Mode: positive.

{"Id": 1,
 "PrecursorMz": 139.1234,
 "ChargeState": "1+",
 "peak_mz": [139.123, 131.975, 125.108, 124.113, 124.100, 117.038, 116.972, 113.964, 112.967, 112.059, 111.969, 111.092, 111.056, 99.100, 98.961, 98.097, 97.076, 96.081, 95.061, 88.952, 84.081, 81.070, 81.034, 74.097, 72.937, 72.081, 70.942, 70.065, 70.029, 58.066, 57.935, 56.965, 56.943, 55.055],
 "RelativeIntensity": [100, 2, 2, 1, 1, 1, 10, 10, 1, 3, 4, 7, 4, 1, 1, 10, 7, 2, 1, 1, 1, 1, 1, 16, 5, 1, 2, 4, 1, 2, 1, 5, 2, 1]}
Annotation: Ion formula probably C8H15N2+. This scan alone may not settle the call. RT = 5.2 min

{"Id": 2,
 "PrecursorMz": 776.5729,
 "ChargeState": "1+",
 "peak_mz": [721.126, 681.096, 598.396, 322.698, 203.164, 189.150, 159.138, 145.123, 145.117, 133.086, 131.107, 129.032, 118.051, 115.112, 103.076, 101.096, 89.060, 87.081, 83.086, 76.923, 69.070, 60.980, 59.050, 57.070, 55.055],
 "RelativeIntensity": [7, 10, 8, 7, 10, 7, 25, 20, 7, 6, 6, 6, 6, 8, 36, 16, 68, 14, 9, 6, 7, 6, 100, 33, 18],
 "annotation": ["", "", "", "", "C11H23O3+", "C10H21O3+", "C9H19O2+", "C8H17O2+", "", "C6H13O3+", "C7H15O2+", "", "", "C7H15O+", "C5H11O2+", "C6H13O+", "C4H9O2+", "C5H11O+", "C6H11+", "", "C5H9+", "", "C3H7O+", "C4H9+", "C4H7+"]}
Annotation: C38H82NO14+; most likely C38H78O14 as [M+NH4]+. No structure assigned. Confidence 0.77. RT = 5.2 min

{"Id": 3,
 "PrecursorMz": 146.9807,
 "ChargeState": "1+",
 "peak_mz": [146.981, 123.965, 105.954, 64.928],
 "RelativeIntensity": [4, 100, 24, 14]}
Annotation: Reads as inorganic or metal-containing ion. Confidence 0.80. RT = 5.2 min

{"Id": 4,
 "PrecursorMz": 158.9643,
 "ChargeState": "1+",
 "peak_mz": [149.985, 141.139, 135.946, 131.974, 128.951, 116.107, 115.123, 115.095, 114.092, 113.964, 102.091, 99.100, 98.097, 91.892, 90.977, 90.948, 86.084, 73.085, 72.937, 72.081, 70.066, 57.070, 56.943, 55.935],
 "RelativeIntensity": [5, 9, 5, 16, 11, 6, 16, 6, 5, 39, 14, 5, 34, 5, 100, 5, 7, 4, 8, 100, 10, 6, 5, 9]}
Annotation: Reads as inorganic or metal-containing ion. This scan alone may not settle the call. Confidence 0.78. RT = 5.3 min

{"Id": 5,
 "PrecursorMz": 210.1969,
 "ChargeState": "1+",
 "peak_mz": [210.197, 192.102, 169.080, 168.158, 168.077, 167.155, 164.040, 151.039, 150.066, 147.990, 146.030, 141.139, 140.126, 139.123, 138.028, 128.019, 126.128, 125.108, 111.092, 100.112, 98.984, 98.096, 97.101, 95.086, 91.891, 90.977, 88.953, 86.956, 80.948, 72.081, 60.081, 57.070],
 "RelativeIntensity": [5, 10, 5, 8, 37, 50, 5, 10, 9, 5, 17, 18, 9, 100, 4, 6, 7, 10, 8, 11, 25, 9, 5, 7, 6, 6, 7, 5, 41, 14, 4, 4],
 "annotation": ["C12H24N3+ (precursor)", "", "", "", "", "C10H19N2+ (loss of C2H5N)", "", "", "", "", "", "C8H17N2+ (loss of C4H7N)", "", "C8H15N2+ (loss of C4H9N)", "", "", "C8H16N+ (loss of C4H8N2)", "C7H13N2+ (loss of C5H11N)", "C6H11N2+ (loss of C6H13N)", "C6H14N+", "", "C6H12N+", "C7H13+", "C7H11+", "", "", "", "", "", "C4H10N+", "C3H10N+", "C4H9+"]}
Annotation: Ion formula probably C12H24N3+. Confidence 0.58. RT = 5.3 min

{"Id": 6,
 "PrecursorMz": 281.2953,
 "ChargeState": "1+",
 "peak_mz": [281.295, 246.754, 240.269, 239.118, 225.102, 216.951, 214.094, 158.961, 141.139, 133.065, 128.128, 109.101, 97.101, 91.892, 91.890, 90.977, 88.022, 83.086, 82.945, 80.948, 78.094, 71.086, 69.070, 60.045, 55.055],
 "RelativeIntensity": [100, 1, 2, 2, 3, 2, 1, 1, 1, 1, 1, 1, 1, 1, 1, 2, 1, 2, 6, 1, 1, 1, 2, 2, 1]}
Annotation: By mass alone: 109.101 C8H13+, 97.101 C7H13+, 83.086 C6H11+, 71.086 C5H11+, 69.070 C5H9+, 60.045 C2H6NO+, 55.055 C4H7+. RT = 5.3 min

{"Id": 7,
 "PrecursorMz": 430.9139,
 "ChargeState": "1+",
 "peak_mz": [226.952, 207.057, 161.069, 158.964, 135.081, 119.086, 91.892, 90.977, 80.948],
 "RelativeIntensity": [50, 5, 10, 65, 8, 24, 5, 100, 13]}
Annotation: Probably not a sample metabolite as such: salt cluster ion, C6H6O12Na7+. Confidence 0.84. RT = 5.3 min

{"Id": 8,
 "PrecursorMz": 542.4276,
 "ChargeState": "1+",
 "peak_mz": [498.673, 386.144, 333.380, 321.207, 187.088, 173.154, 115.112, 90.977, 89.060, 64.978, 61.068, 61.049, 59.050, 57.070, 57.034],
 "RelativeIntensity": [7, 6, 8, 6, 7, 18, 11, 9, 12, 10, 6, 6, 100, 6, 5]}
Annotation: By mass alone: 173.154 C10H21O2+, 115.112 C7H15O+, 89.060 C4H9O2+, 59.050 C3H7O+, 57.070 C4H9+. RT = 5.3 min

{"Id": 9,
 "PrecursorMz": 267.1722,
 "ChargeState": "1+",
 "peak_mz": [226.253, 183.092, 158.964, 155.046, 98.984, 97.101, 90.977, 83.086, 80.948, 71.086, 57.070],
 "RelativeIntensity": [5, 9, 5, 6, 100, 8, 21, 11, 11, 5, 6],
 "annotation": ["", "", "", "C4H12O4P+", "H4O4P+", "C7H13+", "", "C6H11+", "", "C5H11+", "C4H9+"]}
Annotation: [M+H]+ of C12H27O4P; best candidate, uncertain: Tributyl phosphate, CCCCOP(=O)(OCCCC)OCCCC. Likely class: Organic phosphoric acids and derivatives. Confidence 0.59. RT = 5.4 min.
Structure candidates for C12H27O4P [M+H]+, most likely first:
  Tributyl phosphate, CCCCOP(=O)(OCCCC)OCCCC (59%)
  Triisobutyl phosphate, CC(C)COP(=O)(OCC(C)C)OCC(C)C (6%)
  none of these (35%)

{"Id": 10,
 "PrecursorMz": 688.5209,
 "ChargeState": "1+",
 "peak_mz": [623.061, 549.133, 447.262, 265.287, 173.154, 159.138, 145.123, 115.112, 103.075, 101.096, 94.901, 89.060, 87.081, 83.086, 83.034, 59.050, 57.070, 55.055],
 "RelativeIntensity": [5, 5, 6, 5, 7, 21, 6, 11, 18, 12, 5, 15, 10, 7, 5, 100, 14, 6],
 "annotation": ["", "", "", "", "C10H21O2+", "C9H19O2+", "C8H17O2+", "C7H15O+", "C5H11O2+", "C6H13O+", "", "C4H9O2+", "C5H11O+", "C6H11+", "", "C3H7O+", "C4H9+", "C4H7+"]}
Annotation: C34H74NO12+; most likely C34H70O12 as [M+NH4]+. No structure assigned. Likely class: Organooxygen compounds. Confidence 0.89. RT = 5.4 min

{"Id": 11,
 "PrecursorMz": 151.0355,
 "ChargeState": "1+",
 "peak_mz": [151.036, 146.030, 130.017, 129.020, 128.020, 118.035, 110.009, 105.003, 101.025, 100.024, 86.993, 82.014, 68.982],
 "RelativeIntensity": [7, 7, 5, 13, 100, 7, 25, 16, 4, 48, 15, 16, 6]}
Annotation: Probably not a sample metabolite as such: magnesium adduct ion, MgC5H7N2O2+. Confidence 0.79. RT = 5.4 min

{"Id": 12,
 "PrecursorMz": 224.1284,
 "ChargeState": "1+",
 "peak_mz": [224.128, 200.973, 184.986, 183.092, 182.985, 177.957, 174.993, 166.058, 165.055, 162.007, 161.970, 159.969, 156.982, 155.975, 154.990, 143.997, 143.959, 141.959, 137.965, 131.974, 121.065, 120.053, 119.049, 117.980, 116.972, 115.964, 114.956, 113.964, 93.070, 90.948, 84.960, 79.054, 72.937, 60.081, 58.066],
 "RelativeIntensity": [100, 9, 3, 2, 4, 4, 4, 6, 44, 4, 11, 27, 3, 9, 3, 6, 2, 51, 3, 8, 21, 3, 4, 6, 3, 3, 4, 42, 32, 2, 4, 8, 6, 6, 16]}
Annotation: The ion is C12H18NO3+. RT = 5.4 min

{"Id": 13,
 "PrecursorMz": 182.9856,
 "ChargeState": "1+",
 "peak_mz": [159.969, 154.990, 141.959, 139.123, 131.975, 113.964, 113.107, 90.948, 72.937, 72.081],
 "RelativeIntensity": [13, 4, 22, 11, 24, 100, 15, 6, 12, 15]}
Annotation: Reads as inorganic or metal-containing ion. Confidence 0.80. RT = 5.4 min

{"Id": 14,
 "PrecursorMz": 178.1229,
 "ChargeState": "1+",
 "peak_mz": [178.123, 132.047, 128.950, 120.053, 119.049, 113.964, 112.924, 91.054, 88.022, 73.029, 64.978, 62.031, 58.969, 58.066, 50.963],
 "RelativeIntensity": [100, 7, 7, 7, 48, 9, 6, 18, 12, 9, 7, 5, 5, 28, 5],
 "annotation": ["C11H16NO+ (precursor)", "", "", "", "C8H7O+ (loss of C3H9N)", "", "", "C7H7+ (loss of C4H9NO)", "", "", "", "", "", "C3H8N+", ""]}
Annotation: The ion is C11H16NO+. This scan alone may not settle the call. Confidence 0.98. RT = 5.5 min.
Structure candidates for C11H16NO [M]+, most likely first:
  trimethyl(phenacyl)azanium, C[N+](C)(C)CC(=O)c1ccccc1 (23%)
  (2-formylphenyl)methyl-trimethylazanium, C[N+](C)(C)Cc1ccccc1C=O (18%)
  (3-formylphenyl)methyl-trimethylazanium, C[N+](C)(C)Cc1cccc(C=O)c1 (12%)
  [(E)-2-(4-hydroxyphenyl)ethenyl]-trimethylazanium, C[N+](C)(C)C=Cc1ccc(O)cc1 (11%)
  (4-formylphenyl)methyl-trimethylazanium, C[N+](C)(C)Cc1ccc(C=O)cc1 (4%)
  none of these (32%)

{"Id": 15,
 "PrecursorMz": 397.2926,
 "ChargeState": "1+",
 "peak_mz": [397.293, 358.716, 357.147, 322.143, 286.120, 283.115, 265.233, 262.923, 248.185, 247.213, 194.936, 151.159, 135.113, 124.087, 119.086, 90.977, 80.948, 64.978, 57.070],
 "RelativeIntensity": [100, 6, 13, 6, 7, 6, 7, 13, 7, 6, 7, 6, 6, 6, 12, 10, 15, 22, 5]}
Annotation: By mass alone: 124.087 C6H10N3+, 119.086 C9H11+, 57.070 C4H9+. RT = 5.5 min

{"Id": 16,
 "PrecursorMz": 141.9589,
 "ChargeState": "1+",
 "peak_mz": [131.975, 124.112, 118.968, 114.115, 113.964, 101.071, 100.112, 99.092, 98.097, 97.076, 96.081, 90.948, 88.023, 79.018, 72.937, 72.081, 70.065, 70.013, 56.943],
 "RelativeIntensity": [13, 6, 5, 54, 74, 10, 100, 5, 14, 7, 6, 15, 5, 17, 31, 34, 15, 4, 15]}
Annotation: Mass differences fit CO to 113.964. RT = 5.5 min

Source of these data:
Sample origin: Homo sapiens
MS platform: Q Exactive
Material: serum
Title: U19 T1000 Serum Untargeted Metabolomics
Accession: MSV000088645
